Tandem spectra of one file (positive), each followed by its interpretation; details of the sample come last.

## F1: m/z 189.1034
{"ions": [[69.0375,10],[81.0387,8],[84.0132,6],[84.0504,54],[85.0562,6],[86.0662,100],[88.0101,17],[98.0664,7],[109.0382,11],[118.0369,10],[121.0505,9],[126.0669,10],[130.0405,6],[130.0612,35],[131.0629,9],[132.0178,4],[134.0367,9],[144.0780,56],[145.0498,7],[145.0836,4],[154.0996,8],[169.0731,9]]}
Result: Ion formula probably C11H13N2O+. The call may need more than this one scan. Some main peaks are unassigned, so the spectrum may be mixed. Retention 27 s.

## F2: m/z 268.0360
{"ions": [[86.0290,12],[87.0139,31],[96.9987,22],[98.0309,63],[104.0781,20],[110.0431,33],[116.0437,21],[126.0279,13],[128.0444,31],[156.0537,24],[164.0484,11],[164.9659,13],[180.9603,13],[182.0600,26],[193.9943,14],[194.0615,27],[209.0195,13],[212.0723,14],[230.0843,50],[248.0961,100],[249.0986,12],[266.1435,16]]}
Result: Unassigned. Retention 18 s.

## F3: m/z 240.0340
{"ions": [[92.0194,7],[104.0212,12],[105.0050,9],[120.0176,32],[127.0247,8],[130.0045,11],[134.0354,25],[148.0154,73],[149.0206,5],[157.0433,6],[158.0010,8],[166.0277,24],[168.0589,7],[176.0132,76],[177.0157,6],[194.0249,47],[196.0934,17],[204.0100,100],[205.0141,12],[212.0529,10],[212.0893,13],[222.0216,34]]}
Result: Likely calcium adduct ion: CaC12H10NO2+. Estimated probability 0.55. Retention 34 s.

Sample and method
Organism or sample type: Lepiota spheniscuspora
Instrument: impact HD
Study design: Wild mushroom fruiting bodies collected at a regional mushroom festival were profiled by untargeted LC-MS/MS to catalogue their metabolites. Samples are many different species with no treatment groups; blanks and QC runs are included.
Extract: methanol
Setting: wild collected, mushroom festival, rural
Material: mushroom fruiting body tissue
Data set: Mount Pisgah Mushrooms 2019 Samples
